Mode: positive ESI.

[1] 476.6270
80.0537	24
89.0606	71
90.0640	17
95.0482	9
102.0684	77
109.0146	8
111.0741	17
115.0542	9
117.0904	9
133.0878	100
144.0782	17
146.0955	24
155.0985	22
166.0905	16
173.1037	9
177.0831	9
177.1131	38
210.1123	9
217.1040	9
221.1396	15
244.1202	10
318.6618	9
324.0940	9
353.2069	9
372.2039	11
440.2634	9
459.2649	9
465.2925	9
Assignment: By mass alone: 146.0955 C10H12N+, 115.0542 C9H7+. No confident formula. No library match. Observed at 3.9 min.

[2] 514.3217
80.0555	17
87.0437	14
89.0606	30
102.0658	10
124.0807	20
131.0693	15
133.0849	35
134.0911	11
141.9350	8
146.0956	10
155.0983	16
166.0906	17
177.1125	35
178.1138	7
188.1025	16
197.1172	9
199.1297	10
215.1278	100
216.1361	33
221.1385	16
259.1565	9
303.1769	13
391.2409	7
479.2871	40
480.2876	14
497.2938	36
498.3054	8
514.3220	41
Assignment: Neutral losses: NH3 to 497.2938. C23H48NO11+; most likely C23H44O11 as [M+NH4]+. No structure assigned. Confidence 0.89. Observed at 3.9 min.
Possible structures for C23H44O11 [M+NH4]+ (probability): O=C(O)CCCCCCCC(=O)OCCOCCOCCOCCOCCOCCOCCO (in silico), p=0.20 | not listed, p=0.80

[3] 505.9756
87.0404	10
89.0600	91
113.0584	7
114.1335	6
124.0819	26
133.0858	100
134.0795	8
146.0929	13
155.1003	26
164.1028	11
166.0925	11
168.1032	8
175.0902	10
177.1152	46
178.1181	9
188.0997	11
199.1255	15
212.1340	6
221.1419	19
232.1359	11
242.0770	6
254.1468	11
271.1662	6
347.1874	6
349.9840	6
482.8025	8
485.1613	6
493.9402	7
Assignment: By mass alone: 133.0858 C6H13O3+, 89.0600 C4H9O2+. Often a marker: 133.0858 (polyethylene glycol unit), 89.0600 (polyethylene glycol unit); isomers are possible. No confident formula. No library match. Observed at 4.0 min.

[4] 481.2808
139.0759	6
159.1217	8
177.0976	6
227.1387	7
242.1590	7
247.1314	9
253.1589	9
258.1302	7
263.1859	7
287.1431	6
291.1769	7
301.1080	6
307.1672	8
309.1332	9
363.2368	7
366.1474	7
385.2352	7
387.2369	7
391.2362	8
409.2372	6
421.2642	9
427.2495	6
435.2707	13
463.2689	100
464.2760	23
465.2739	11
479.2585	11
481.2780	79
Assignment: Neutral losses: H2O to 463.2689. Best ion formula, uncertain: C26H41O8+. This ion alone may not settle the call. Confidence 0.67. Observed at 4.0 min.

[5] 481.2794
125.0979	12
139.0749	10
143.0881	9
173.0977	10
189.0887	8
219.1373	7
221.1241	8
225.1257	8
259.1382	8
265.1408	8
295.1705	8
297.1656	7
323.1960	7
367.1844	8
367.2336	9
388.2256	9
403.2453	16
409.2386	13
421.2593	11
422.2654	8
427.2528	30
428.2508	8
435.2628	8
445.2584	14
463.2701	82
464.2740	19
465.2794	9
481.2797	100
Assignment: Neutral losses: H2O to 463.2701, 2 H2O to 445.2584, C2H4O2 to 421.2593. Best ion formula, uncertain: C26H41O8+. This ion alone may not settle the call. Confidence 0.60. Observed at 4.0 min.

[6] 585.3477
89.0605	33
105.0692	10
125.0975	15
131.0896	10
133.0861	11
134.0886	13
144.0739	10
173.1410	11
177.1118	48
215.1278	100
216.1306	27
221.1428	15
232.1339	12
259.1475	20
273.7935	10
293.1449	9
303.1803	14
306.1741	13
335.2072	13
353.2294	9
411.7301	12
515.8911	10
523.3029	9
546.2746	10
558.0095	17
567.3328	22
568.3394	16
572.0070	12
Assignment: C27H53O13+; most likely C27H52O13 as [M+H]+. No structure assigned. A better scan would help confirm this. Confidence 0.70. Observed at 4.0 min.
Possible structures for C27H52O13 [M+H]+ (probability): C#CCOCCOCCOCCOCCOCCOCCOCCOCCOCCOCCOCCOCCO, p=0.30 | not listed, p=0.70

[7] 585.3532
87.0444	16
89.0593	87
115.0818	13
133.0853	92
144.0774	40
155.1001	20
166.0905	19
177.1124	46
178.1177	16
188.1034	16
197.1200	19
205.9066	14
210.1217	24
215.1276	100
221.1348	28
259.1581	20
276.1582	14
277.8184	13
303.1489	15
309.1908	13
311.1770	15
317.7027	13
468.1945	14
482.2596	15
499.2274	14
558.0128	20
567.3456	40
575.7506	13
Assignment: By mass alone: 89.0593 C4H9O2+, 87.0444 C4H7O2+. Often a marker: 89.0593 (polyethylene glycol unit); isomers are possible. No confident formula. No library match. Observed at 4.1 min.

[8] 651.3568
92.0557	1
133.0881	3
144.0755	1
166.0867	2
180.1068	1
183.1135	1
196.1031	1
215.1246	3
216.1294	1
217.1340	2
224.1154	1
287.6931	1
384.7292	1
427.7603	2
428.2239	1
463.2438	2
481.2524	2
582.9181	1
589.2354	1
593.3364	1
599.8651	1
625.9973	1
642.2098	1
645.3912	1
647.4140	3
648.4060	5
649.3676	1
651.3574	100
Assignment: Best ion formula, uncertain: C29H56NaO14+. This ion alone may not settle the call. Observed at 4.1 min.

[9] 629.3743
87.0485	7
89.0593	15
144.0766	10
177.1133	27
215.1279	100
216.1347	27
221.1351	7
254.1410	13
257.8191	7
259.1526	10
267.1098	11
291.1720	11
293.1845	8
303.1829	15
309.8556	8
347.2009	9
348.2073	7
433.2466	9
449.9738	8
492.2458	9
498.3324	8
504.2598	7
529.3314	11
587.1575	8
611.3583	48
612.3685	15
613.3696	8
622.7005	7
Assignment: Best ion formula, uncertain: C29H57O14+. A better scan would help confirm this. Confidence 0.73. Observed at 4.1 min.
Possible structures for C29H56O14 [M+H]+ (probability): C#CCOCCOCCOCCOCCOCCOCCOCCOCCOCCOCCOCCOCCOCCO, p=0.24 | not listed, p=0.76

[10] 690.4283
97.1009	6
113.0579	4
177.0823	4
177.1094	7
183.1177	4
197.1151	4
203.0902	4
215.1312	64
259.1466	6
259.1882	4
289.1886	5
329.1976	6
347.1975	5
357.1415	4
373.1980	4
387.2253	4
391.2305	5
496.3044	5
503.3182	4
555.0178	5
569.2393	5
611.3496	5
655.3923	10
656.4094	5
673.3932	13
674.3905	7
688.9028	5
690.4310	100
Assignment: Neutral losses: H2O + NH3 to 655.3923. By mass alone: 97.1009 C7H13+. No confident formula. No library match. Observed at 4.1 min.

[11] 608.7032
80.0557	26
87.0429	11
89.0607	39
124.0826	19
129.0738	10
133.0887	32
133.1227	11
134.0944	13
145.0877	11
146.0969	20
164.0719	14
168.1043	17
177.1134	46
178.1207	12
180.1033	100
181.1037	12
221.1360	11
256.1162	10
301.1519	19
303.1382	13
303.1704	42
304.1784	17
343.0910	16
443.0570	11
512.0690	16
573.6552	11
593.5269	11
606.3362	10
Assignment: By mass alone: 146.0969 C10H12N+, 133.1227 C7H17O2+, 87.0429 C4H7O2+. No confident formula. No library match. Observed at 4.1 min.

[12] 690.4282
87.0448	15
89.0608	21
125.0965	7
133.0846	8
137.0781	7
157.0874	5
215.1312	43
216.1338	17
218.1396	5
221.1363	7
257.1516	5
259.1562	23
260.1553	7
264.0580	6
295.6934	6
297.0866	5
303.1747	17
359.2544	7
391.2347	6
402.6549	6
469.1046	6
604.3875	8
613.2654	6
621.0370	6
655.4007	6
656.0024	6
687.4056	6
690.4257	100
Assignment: Ion formula C31H64NO15+; adduct and structure open. A better scan would help confirm this. Observed at 4.1 min.

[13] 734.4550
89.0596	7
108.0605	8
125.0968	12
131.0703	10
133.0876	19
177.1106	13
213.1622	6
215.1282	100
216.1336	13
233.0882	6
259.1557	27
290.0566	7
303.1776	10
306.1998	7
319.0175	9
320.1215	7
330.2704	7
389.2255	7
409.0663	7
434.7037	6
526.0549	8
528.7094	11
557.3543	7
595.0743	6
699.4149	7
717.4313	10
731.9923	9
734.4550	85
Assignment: Best ion formula, uncertain: C33H68NO16+. A better scan would help confirm this. Confidence 0.86. Observed at 4.1 min.

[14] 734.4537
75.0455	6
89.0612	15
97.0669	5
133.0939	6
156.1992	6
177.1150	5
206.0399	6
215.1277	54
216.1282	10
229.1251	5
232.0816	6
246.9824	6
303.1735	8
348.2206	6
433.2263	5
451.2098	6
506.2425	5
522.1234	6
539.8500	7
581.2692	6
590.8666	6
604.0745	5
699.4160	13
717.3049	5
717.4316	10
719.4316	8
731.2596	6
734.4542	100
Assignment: Neutral losses: H2O + NH3 to 699.4160. Ion formula C33H68NO16+; adduct and structure open. A better scan would help confirm this. Observed at 4.2 min.

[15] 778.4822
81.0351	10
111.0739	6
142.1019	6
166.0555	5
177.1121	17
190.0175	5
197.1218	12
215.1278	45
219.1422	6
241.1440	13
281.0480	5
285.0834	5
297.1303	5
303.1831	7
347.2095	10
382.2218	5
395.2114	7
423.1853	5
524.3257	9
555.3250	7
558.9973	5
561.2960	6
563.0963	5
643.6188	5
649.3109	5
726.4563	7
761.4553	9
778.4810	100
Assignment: Neutral losses: NH3 to 761.4553. Ion formula C35H72NO17+; adduct and structure open. A better scan would help confirm this. Confidence 0.93. Observed at 4.2 min.

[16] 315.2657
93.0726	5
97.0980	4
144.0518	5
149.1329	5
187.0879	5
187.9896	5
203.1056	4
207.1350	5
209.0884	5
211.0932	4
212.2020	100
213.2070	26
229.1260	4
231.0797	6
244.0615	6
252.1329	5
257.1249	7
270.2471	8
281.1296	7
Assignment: Best ion formula, uncertain: C17H35N2O3+. A better scan would help confirm this. Observed at 4.2 min.

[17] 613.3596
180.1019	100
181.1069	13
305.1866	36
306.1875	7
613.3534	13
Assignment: Best ion formula, uncertain: C33H49N4O7+. Confidence 0.70. Observed at 4.2 min.

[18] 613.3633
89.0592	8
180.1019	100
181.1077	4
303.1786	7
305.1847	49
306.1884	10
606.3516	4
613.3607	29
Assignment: Best ion formula, uncertain: C33H49N4O7+. Confidence 0.70. Observed at 4.2 min.

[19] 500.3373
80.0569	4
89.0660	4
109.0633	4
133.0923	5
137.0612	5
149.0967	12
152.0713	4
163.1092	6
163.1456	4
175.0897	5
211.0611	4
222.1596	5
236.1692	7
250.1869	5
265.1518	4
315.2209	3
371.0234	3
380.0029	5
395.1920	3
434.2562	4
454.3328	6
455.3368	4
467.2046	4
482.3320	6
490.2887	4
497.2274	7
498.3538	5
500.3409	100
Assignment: Neutral losses: CH2O2 to 454.3328. By mass alone: 152.0713 C8H10NO2+, 149.0967 C10H13O+. No confident formula. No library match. Observed at 4.3 min.

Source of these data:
Source: Homo sapiens
MS platform: maXis impact HD
Study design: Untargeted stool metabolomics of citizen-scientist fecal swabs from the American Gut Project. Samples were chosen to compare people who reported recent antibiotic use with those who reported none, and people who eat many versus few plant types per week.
Material: stool (fecal swab)
Extract: 90% ethanol-water
Method: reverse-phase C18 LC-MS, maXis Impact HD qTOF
Study: American Gut Phase 1 - Metabolomics
MassIVE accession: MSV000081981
